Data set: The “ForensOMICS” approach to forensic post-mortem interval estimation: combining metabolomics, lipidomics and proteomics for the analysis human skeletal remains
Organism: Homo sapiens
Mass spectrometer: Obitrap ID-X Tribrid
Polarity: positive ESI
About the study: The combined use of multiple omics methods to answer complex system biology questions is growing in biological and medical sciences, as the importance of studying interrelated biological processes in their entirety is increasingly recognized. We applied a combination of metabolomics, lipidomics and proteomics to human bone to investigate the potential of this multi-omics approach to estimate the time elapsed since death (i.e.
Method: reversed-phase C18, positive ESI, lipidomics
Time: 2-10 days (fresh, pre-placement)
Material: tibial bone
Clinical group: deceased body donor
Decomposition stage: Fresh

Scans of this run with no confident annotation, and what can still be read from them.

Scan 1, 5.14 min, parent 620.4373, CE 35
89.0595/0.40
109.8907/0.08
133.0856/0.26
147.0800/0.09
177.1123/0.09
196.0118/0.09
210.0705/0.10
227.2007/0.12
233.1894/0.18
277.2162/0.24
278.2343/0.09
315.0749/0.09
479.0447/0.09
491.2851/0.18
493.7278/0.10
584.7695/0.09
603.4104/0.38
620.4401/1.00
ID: Neutral losses: NH3 to 603.4104. Low-mass fragments fit 133.0856 C6H13O3+, 89.0595 C4H9O2+. No formula scored well. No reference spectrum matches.

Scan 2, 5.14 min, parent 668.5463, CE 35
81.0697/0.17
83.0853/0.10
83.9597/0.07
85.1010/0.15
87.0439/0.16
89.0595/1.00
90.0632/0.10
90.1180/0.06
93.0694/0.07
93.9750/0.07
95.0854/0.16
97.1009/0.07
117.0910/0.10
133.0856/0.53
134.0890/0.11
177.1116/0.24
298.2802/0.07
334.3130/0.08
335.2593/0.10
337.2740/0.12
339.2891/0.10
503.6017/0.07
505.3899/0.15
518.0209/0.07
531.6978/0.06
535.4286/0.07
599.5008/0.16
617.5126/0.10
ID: Likely formula C39H70O7 ([M+NH4]+, ion C39H74NO7+). (p = 0.78) The spectrum may be mixed.
Peaks:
- 81.0697 C6H9+
- 83.0853 C6H11+
- 85.1010 C6H13+
- 87.0439 C4H7O2+
- 93.0694 C7H9+
- 95.0854 C7H11+
- 97.1009 C7H13+
- 117.0910 C6H13O2+
- 337.2740 C21H37O3+
- 339.2891 C21H39O3+

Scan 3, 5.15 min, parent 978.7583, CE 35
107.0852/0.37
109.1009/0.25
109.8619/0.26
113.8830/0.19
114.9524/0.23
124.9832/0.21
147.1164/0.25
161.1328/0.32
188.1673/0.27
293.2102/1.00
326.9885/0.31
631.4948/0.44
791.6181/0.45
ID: Low-mass fragments fit 147.1164 C11H15+, 109.1009 C8H13+, 107.0852 C8H11+. No formula scored well. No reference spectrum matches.

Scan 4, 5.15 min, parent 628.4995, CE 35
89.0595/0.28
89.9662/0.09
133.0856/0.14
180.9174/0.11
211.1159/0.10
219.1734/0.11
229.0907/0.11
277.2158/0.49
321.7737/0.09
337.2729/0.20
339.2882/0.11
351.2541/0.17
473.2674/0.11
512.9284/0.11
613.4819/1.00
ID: Low-mass fragments fit 133.0856 C6H13O3+, 89.0595 C4H9O2+. No formula scored well. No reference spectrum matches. The spectrum may be mixed.

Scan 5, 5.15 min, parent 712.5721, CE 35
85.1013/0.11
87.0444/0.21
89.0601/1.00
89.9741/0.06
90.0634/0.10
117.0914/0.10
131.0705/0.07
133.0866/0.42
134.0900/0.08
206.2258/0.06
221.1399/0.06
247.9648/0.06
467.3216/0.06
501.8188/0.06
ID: Low-mass fragments fit 131.0705 C6H11O3+, 87.0444 C4H7O2+, 85.1013 C6H13+. No formula scored well. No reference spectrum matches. The spectrum may be mixed.

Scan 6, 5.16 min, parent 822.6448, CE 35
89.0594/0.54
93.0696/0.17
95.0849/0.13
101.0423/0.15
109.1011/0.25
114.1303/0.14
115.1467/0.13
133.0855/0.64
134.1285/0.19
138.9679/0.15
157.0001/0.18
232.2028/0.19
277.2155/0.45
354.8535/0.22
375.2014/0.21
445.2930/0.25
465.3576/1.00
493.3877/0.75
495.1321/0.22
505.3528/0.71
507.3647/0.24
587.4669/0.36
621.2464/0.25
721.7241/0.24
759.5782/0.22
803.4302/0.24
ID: Low-mass fragments fit 134.1285 C5H16N3O+, 133.0855 C6H13O3+, 109.1011 C8H13+, 95.0849 C7H11+, 93.0696 C7H9+, 89.0594 C4H9O2+. No formula scored well. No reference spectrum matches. The spectrum may be mixed.

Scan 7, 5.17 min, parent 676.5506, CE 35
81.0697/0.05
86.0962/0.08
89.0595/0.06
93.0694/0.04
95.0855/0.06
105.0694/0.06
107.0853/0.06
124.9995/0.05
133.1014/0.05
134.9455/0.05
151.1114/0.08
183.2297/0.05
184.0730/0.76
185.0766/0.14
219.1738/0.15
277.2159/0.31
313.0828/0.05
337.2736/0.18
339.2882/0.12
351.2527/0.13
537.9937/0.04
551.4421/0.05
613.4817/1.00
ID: Low-mass fragments fit 151.1114 C10H15O+, 133.1014 C10H13+, 107.0853 C8H11+, 105.0694 C8H9+, 95.0855 C7H11+, 89.0595 C4H9O2+, 86.0962 C5H12N+. No formula scored well. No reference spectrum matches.

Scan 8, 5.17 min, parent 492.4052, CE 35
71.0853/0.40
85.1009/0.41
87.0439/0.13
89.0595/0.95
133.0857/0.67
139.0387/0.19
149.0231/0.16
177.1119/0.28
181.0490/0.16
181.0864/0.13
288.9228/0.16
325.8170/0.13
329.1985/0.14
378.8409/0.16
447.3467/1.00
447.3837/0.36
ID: Best ion formula, uncertain: C30H54NO4+. This spectrum alone may not be enough to confirm it. (p = 0.57) The spectrum may be mixed.
Peaks:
- 71.0853 C5H11+
- 85.1009 C6H13+
- 87.0439 C4H7O2+
- 139.0387 C7H7O3+
- 149.0231 C8H5O3+
- 181.0490 C9H9O4+
- 181.0864 C10H13O3+
- 447.3467 C28H47O4+ loss of C2H7N
- 447.3837 C29H51O3+ loss of CH3NO

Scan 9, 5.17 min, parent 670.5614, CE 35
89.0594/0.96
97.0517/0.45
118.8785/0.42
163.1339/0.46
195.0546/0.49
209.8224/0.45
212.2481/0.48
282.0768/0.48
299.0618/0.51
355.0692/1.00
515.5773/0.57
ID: Best ion formula, uncertain: C39H76NO7+. This scan alone may not settle the call.

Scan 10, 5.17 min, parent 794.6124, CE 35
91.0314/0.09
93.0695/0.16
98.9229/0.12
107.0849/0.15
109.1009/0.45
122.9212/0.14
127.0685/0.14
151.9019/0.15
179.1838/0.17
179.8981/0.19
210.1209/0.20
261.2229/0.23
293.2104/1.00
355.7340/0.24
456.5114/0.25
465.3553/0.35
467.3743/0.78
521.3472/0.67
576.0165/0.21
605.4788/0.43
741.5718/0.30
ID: Best ion formula, uncertain: C46H84NO9+. Another ion of the same compound would help confirm this.

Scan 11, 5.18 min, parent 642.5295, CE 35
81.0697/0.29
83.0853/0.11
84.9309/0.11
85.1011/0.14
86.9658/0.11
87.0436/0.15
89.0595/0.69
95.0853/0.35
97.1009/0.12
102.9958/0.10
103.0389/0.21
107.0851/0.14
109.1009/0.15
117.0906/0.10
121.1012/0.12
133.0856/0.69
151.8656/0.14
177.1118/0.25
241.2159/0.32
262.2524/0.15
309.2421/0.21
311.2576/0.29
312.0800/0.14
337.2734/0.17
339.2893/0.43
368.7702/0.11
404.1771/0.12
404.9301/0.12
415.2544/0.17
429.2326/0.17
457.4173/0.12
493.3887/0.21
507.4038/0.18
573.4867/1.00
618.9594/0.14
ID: Best ion formula, uncertain: C37H72NO7+. This spectrum alone may not be enough to confirm it. (p = 0.70) The spectrum may be mixed.
Candidates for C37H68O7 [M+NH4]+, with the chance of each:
- CCCCCCCCCCCCC(O)C1CCC(C(O)CCCCCCC(O)CCCCCC2CC(CC(C)=O)C(=O)O2)O1 0.04
- CCCCCCC(O)CCCC(O)C1CCC(C2CCC(C(O)CCCCCCCCCCCCC3CC(C)OC3=O)O2)O1 0.03
- CCCCCCCCCCCCCCC(O)C1CCC(C(O)CCCCC(O)CCCCCC2CC(CC(C)=O)C(=O)O2)O1 0.03
- other 0.90
Peaks:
- 81.0697 C6H9+
- 83.0853 C6H11+
- 85.1011 C6H13+
- 87.0436 C4H7O2+
- 95.0853 C7H11+
- 97.1009 C7H13+
- 103.0389 C4H7O3+
- 107.0851 C8H11+
- 109.1009 C8H13+
- 117.0906 C6H13O2+
- 121.1012 C9H13+
- 241.2159 C15H29O2+
- 262.2524 C18H32N+
- 309.2421 C19H33O3+
- 311.2576 C19H35O3+
- 337.2734 C21H37O3+
- 339.2893 C21H39O3+

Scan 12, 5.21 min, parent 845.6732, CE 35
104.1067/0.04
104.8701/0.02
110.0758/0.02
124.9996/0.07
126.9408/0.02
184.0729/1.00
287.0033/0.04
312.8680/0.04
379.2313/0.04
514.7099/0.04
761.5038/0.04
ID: Best ion formula, uncertain: C47H94N2O8P+.
Peaks:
- 104.1067 C5H14NO+
- 124.9996 C2H6O4P+
- 184.0729 C5H15NO4P+

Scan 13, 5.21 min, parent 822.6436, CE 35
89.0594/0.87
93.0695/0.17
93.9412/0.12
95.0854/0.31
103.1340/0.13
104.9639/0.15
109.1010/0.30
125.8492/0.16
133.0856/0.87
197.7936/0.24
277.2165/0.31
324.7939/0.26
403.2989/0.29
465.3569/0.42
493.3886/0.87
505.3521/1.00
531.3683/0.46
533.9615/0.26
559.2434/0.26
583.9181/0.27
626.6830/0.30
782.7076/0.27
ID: Low-mass fragments fit 133.0856 C6H13O3+, 109.1010 C8H13+, 95.0854 C7H11+, 93.0695 C7H9+, 89.0594 C4H9O2+. No formula scored well. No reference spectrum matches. The spectrum may be mixed.

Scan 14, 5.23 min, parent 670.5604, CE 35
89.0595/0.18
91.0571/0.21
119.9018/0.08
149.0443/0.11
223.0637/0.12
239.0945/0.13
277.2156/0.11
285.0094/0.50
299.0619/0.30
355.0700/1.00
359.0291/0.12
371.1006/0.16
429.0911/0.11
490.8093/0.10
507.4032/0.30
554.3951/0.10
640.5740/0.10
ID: Reads as siloxane background ion. (p = 0.95)

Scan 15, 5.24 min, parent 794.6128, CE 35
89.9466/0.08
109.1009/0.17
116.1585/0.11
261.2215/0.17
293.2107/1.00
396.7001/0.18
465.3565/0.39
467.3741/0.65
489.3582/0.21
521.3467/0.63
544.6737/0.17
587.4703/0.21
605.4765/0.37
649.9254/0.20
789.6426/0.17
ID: Best ion formula, uncertain: C46H84NO9+. Another ion of the same compound would help confirm this. (p = 0.69).
Peaks:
- 109.1009 C8H13+
- 261.2215 C18H29O+
- 293.2107 C18H29O3+
- 465.3565 C28H49O5+
- 521.3467 C30H49O7+
- 605.4765 C37H65O6+

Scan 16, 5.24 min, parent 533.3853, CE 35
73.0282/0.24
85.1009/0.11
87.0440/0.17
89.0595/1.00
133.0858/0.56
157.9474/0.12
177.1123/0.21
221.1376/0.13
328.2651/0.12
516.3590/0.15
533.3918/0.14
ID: Low-mass fragments fit 133.0858 C6H13O3+, 89.0595 C4H9O2+, 87.0440 C4H7O2+, 85.1009 C6H13+, 73.0282 C3H5O2+. No formula scored well. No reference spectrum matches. The spectrum may be mixed.
